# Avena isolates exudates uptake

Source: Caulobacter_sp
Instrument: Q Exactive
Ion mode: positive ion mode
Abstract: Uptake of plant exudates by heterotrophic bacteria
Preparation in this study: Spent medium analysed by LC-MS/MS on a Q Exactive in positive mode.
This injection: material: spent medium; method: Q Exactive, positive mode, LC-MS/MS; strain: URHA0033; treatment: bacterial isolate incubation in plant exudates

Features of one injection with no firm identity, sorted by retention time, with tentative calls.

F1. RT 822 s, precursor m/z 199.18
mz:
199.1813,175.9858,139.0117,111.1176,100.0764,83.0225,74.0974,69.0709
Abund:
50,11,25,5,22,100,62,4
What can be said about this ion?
Fragments with one fitting formula: 111.1176 C8H15+, 100.0764 C5H10NO+, 74.0974 C4H12N+.

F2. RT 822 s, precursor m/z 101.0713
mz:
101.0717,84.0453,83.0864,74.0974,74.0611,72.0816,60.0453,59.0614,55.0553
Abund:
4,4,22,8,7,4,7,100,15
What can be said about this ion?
Fragments with one fitting formula: 74.0611 C3H8NO+, 60.0453 C2H6NO+.

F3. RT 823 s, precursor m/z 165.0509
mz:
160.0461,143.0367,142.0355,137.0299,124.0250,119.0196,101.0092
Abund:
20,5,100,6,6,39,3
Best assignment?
Likely magnesium adduct ion: MgC6H9N2O2+.

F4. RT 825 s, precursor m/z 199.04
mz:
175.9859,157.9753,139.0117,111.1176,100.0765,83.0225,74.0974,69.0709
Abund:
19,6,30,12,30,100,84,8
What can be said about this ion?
No confident match or formula.

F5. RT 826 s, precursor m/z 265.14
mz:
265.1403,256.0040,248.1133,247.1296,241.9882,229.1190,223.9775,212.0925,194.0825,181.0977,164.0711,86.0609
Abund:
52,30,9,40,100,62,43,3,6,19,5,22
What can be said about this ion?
Fragments with one fitting formula: 86.0609 C4H8NO+.

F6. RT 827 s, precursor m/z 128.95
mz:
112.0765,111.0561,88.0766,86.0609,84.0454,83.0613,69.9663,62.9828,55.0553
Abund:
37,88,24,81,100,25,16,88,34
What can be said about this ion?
Unassigned.

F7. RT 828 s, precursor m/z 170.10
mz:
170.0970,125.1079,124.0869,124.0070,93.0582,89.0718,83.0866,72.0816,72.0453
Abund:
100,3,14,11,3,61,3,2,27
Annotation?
Fragments with one fitting formula: 83.0866 C6H11+.

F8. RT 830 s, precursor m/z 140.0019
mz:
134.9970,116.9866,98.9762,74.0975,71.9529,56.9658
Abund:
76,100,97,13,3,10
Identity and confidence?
Likely inorganic or metal-containing ion.

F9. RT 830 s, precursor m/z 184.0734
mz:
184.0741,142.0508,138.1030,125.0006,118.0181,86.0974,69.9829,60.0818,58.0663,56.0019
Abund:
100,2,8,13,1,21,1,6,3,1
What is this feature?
Fragments with one fitting formula: 142.0508 C6H8NO3+, 86.0974 C5H12N+.

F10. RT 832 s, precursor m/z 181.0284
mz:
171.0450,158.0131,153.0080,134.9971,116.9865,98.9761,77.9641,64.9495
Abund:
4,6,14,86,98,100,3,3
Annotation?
Likely calcium adduct ion: CaC6H9N2O2+.

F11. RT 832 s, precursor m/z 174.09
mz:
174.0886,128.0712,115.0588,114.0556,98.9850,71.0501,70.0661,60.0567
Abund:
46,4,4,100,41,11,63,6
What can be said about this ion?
Fragments with one fitting formula: 71.0501 C4H7O+.

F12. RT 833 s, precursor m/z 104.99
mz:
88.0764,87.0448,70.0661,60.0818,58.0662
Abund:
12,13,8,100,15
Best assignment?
No annotation.

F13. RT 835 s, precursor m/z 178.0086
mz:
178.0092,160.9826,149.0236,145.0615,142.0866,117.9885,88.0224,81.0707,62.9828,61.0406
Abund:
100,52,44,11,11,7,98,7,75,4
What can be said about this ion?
Likely inorganic or metal-containing ion. A better scan would help confirm this.

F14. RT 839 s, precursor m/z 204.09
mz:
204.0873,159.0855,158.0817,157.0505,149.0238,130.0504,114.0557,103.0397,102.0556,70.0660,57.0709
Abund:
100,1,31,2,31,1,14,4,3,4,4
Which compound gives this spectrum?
Fragments with one fitting formula: 70.0660 C4H8N+.

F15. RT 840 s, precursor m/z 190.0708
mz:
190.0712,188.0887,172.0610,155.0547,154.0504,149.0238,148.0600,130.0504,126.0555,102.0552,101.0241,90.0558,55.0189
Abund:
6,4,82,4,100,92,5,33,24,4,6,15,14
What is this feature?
Fragments with one fitting formula: 130.0504 C5H8NO3+, 126.0555 C6H8NO2+, 101.0241 C4H5O3+, 90.0558 C3H8NO2+.
